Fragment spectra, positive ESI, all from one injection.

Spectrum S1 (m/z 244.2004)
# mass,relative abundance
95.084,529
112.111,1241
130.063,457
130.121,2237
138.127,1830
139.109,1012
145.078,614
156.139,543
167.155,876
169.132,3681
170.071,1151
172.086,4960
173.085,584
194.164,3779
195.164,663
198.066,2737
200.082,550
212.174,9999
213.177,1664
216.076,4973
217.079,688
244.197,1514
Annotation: Losses from the precursor: CH4O to 212.174. Small ions: 138.127 C9H16N+, 112.111 C7H14N+, 95.084 C7H11+. Retention 3.4 min.

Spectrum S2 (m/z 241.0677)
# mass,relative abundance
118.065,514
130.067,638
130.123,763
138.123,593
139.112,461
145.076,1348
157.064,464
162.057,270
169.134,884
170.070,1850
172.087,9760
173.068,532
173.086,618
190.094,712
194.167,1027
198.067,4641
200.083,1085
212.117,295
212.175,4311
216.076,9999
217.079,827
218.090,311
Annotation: Small ions: 118.065 C8H8N+. Retention 3.4 min.

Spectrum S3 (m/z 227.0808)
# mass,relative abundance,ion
140.050,2614,
141.020,222,
167.060,7250,C11H7N2+ (loss of C2H4O2)
168.037,242,
168.065,989,
169.065,222,
185.070,9999,C11H9N2O+ (loss of C2H2O)
185.107,232,
186.071,1565,
189.048,326,
213.062,634,
214.068,275,
227.082,688,precursor
Annotation: Ion C13H11N2O2+, likely [M+H]+ of C13H10N2O2; structure open. A better scan would help confirm this. Estimated probability 0.93. Retention 3.5 min.
Structure candidates for C13H10N2O2 [M+H]+, most likely first: methyl 9H-pyrido[3,4-b]indole-3-carboxylate, COC(=O)c1cc2c(cn1)[nH]c1ccccc12 (0.40); COC(=O)c1nccc2c1[nH]c1ccccc12 (0.11); not listed (0.49)

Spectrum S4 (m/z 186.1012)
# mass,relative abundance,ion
103.054,644,C8H7+ (loss of C3H5N3)
116.051,621,
117.056,418,
118.064,406,C8H8N+ (loss of C3H4N2)
118.941,244,
130.065,2112,C9H8N+ (loss of C2H4N2)
132.083,368,
133.052,280,
143.059,394,C9H7N2+ (loss of C2H5N)
144.068,1300,C9H8N2+•
145.077,353,
155.058,527,
157.061,259,
159.091,829,C10H11N2+ (loss of HCN)
160.087,288,C9H10N3+ (loss of C2H2)
170.070,3112,C10H8N3+ (loss of CH4)
171.079,7055,C10H9N3+•
172.080,947,
173.072,347,
184.037,397,
184.086,1365,
186.101,9999,precursor
Annotation: Ion C11H12N3+, likely [M+H]+ of C11H11N3; structure open. Estimated probability 0.87. Retention 3.7 min.
Structure candidates for C11H11N3 [M+H]+, most likely first: N-methyl-5-phenylpyrimidin-2-amine, CNc1ncc(-c2ccccc2)cn1 (0.38); not listed (0.62)

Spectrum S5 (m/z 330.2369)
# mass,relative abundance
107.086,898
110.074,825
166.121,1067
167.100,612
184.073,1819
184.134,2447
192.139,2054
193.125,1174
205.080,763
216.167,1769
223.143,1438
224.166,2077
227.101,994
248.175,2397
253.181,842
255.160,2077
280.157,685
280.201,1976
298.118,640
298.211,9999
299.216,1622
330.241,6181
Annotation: Losses from the precursor: CH4O to 298.211. Small ions: 107.086 C8H11+. Retention 3.7 min.

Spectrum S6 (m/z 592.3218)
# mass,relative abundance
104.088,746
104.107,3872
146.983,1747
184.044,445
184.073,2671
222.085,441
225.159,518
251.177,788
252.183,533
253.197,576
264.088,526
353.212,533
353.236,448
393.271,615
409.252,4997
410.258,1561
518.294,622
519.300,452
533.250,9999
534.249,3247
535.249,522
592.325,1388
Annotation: Ion formula probably C26H52NNaO10P+. This ion alone may not settle the call. Retention 3.9 min.

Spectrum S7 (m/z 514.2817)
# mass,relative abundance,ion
126.020,1739,
157.102,1019,
183.116,1351,C14H15+
199.148,1654,
209.131,959,C16H17+
211.149,831,C13H23S+
225.126,938,C16H17O+
225.167,1318,C14H25S+
227.141,2272,C16H19O+
235.144,893,
253.161,1140,
253.196,843,C16H29S+
261.169,992,C13H25O5+
307.242,1330,C20H35S+
317.224,3342,C24H29+
335.237,9999,
336.232,1754,
353.244,2812,C24H33O2+
354.251,1016,C24H34O2+•
460.249,2527,C26H38NO4S+ (loss of 3 H2O)
478.231,807,
478.264,1728,
Annotation: [M+H]+ of C26H43NO7S; best candidate, uncertain: 7-oxo-taurodeoxycholate, CC(CCC(=O)NCCS(=O)(=O)O)C1CCC2C3C(=O)CC4CC(O)CCC4(C)C3CC(O)C12C. Likely class: Steroids and steroid derivatives. Estimated probability 0.66. Retention 4.0 min.
Structure candidates for C26H43NO7S [M+H]+, most likely first: 7-oxo-taurodeoxycholate, CC(CCC(=O)NCCS(=O)(=O)O)C1CCC2C3C(=O)CC4CC(O)CCC4(C)C3CC(O)C12C (0.66); not listed (0.34)

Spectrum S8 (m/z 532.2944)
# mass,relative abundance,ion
107.088,1643,
126.021,9999,C2H8NO3S+
171.119,1991,C10H19S+
173.132,1955,C13H17+
184.074,1787,
197.125,1712,
199.145,2257,
206.051,1538,
213.158,3093,
224.060,2113,
225.126,1747,C16H17O+
225.167,1590,C14H25S+
227.139,1590,
227.178,1376,C17H23+
253.200,4121,
254.205,1909,
307.240,5082,C23H31+
335.238,4580,
460.249,2414,C26H38NO4S+ (loss of H8O4)
478.264,6952,
479.268,3098,
480.247,1492,
Annotation: Ion C26H46NO8S+, likely [M+H]+ of C26H45NO8S; structure open. Likely class: Steroids and steroid derivatives. Estimated probability 0.88. Retention 4.0 min.
Structure candidates for C26H45NO8S [M+H]+, most likely first: CC(CC(O)C(=O)NCCS(=O)(=O)O)C1CCC2C3C(O)CC4CC(O)CCC4(C)C3CC(O)C12C (0.45); CC(CC(O)C(=O)NCCS(=O)(=O)O)C1CC(O)C2C3C(O)CC4CC(O)CCC4(C)C3CCC12C (0.07); not listed (0.48)

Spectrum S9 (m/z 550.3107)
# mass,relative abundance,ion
104.107,2946,C5H14NO+
124.998,1023,C2H6O4P+
131.085,268,
132.064,304,
137.044,382,
168.071,284,
179.071,268,
184.072,9999,
185.077,1003,
187.077,350,
199.137,310,
231.091,281,
247.147,337,
258.107,520,C8H21NO6P+
275.196,323,
280.062,291,
349.182,333,
365.172,274,
402.238,644,C20H37NO5P+
532.262,399,
533.324,376,
536.203,281,
Annotation: Ion formula probably C26H49NO9P+. Likely class: Glycerophospholipids. Estimated probability 0.75. Retention 4.1 min.

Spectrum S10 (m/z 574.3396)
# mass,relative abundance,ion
126.021,4038,C2H8NO3S+
248.096,2018,
251.178,9999,C19H23+
252.182,2261,
267.174,1265,C19H23O+
269.190,3589,
279.209,1460,C21H27+
337.251,1243,
365.281,2153,C26H37O+
375.265,3203,C27H35O+
393.276,5053,C27H37O2+
394.285,1568,
411.287,2573,C27H39O3+
500.280,4563,
501.285,1432,
518.291,6552,
519.295,2124,
520.303,1306,
536.302,6533,
537.307,2734,
554.309,2539,
555.320,1237,C29H49NO7S+•
Annotation: Likely CC(CCC(O)C(C)C(=O)NCCS(=O)(=O)O)C1CCC2C3C(O)CC4CC(O)CCC4(C)C3CC(O)C12C or a close isomer (C29H51NO8S, [M+H]+). Likely class: Steroids and steroid derivatives. A better scan would help confirm this. Estimated probability 0.88. Retention 4.2 min.
Structure candidates for C29H51NO8S [M+H]+, most likely first: CC(CCC(O)C(C)C(=O)NCCS(=O)(=O)O)C1CCC2C3C(O)CC4CC(O)CCC4(C)C3CC(O)C12C (0.27); not listed (0.73)

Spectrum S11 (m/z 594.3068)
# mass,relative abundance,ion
148.002,8305,
184.075,1004,
204.029,4043,
251.180,1051,
389.271,809,C21H41O4S+
407.288,2219,C26H40NaO2+
425.302,9999,
426.300,2693,
433.271,1750,
443.311,1671,
451.279,2241,
469.290,2274,
536.310,750,
540.275,2917,
541.283,944,C28H45O8S+ (loss of CH4NNa)
542.290,689,
558.287,4973,
559.289,1611,
560.280,693,
576.294,5205,C29H47NNaO7S+ (loss of H2O)
577.295,1943,
594.308,7035,precursor
Annotation: Ion C29H49NNaO8S+, likely [M+Na]+ of C29H49NO8S; structure open. Estimated probability 0.90. Retention 4.2 min.

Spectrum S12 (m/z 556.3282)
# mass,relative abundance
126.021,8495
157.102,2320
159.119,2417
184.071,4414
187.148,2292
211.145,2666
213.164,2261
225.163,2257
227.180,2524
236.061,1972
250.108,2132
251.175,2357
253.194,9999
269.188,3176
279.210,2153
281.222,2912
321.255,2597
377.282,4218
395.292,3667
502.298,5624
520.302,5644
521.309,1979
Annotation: Unassigned. Retention 4.4 min.

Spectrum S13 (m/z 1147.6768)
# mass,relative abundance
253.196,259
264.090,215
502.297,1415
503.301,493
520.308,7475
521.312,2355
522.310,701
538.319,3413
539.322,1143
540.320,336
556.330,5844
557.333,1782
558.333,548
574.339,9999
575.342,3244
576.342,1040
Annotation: Ion formula C58H103N2O16S2+; adduct and structure open. Much of the strong signal is not assigned to this ion. Retention 4.4 min.

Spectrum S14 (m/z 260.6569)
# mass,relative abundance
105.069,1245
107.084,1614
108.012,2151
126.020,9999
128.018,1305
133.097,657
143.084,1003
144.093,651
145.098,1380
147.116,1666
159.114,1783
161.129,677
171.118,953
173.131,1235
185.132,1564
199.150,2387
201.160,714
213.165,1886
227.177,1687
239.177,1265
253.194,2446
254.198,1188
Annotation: No annotation. Retention 4.5 min.

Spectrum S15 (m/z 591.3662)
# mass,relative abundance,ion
126.021,2593,C2H8NO3S+
159.118,633,C9H19S+
201.163,574,C15H21+
213.161,773,C16H21+
227.178,632,C17H23+
236.060,1601,
253.194,6083,C19H25+
254.197,1050,
264.087,1478,
281.226,814,
321.254,1404,
349.287,732,
377.284,1684,
395.291,1300,
502.299,5634,C29H44NO4S+ (loss of H11NO4)
503.296,1799,
520.306,9999,C29H46NO5S+ (loss of H9NO3)
521.309,3391,
522.312,702,
538.320,1490,C29H48NO6S+ (loss of 2 H2O + NH3)
558.257,693,
576.270,1152,
Annotation: [M+NH4]+ of C29H51NO8S; best candidate, uncertain: CC(CCC(O)C(C)C(=O)NCCS(=O)(=O)O)C1CCC2C3C(O)CC4CC(O)CCC4(C)C3CC(O)C12C. Likely class: Steroids and steroid derivatives. Estimated probability 0.58. Retention 4.5 min.
Structure candidates for C29H51NO8S [M+NH4]+, most likely first: CC(CCC(O)C(C)C(=O)NCCS(=O)(=O)O)C1CCC2C3C(O)CC4CC(O)CCC4(C)C3CC(O)C12C (0.58); not listed (0.42)

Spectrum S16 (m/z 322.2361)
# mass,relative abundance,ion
122.059,194,
123.070,212,
136.075,301,C8H10NO+
178.121,132,
179.132,687,
180.134,165,
192.135,208,
193.145,157,
262.214,698,C17H28NO+ (loss of C2H4O2)
290.210,5234,C18H28NO2+ (loss of CH4O)
291.214,1126,
292.212,111,
322.236,9999,precursor
Annotation: [M+H]+ of C19H31NO3; a weak lead is methyl 12-(5-hydroxy-6-methyl-2-pyridinyl)dodecanoate, COC(=O)CCCCCCCCCCCc1ccc(O)c(C)n1 or something close to it. Estimated probability 0.51. Retention 4.6 min.
Structure candidates for C19H31NO3 [M+H]+, most likely first: methyl 12-(5-hydroxy-6-methyl-2-pyridinyl)dodecanoate, COC(=O)CCCCCCCCCCCc1ccc(O)c(C)n1 (0.27); not listed (0.73)

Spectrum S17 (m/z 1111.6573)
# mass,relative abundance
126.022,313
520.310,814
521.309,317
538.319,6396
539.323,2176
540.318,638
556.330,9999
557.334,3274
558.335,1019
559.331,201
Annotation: Ion formula C58H99N2O14S2+; adduct and structure open. This ion alone may not settle the call. Much of the strong signal is not assigned to this ion. Retention 4.7 min.

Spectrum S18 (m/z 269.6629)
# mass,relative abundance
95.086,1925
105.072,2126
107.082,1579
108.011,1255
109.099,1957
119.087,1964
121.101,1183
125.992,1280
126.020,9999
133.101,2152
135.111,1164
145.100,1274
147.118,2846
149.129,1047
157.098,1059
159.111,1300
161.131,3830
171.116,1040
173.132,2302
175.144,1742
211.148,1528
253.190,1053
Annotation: No confident match or formula. Retention 4.7 min.

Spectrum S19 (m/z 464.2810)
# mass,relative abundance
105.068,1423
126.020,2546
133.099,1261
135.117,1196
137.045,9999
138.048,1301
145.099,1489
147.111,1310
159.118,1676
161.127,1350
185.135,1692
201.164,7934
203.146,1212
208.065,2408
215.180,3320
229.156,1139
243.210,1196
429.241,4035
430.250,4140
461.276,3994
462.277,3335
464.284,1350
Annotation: Ion formula C26H42NO4S+; adduct and structure open. A better scan would help confirm this. Retention 4.7 min.

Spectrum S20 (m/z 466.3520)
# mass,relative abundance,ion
133.100,1857,C10H13+
143.083,1843,
145.102,2949,
147.113,2187,
159.117,3737,C12H15+
171.118,2217,
183.116,1947,C14H15+
211.149,1932,
213.162,4550,C16H21+
215.181,2259,
227.179,2693,C17H23+
253.194,9999,C19H25+
254.197,3935,
255.209,2060,C19H27+
281.226,2859,
321.257,3156,C24H33+
339.269,1994,
351.301,2306,C26H39+
377.281,2221,C27H37O+ (loss of H11NO4)
394.303,2108,C24H42O4+•
395.299,3332,C23H41NO4+•
412.317,3388,C27H42NO2+ (loss of 3 H2O)
Annotation: Ion C27H48NO5+, likely [M+H]+ of C27H47NO5; structure open. Likely class: Steroids and steroid derivatives. Estimated probability 0.84. Retention 4.7 min.
Structure candidates, most likely first: CC(CCC(O)C(C)C(N)=O)C1CCC2C3C(O)CC4CC(O)CCC4(C)C3CC(O)C12C as [M+H]+ (in silico) (0.13); CC(C=CCC(C)C1CCC2C3C(O)CC4CC(O)CCC4(C)C3CC(O)C12C)C(=O)O as [M+NH4]+ (0.09); not listed (0.78)

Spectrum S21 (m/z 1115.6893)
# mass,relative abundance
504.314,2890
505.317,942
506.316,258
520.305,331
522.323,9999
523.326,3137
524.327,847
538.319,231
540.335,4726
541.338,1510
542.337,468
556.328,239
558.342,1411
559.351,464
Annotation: Ion formula C58H103N2O14S2+; adduct and structure open. Much of the strong signal is not assigned to this ion. Retention 4.8 min.

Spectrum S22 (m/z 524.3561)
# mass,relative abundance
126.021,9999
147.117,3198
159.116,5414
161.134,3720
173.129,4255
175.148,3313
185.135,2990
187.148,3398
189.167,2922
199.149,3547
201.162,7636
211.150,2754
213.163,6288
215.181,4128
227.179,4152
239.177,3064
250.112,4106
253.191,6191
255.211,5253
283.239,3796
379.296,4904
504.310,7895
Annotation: Ion formula probably C29H50NO7+. A better scan would help confirm this. Retention 4.8 min.

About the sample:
Source given for the study: animalia
Mass spectrometer: maXis
Preparation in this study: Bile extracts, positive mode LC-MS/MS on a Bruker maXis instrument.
Material: bile
Method: positive mode LC-MS/MS, maXis
Dataset: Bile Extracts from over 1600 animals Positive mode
Keywords: Bile Acids, Animals, Bile Salts
Accession: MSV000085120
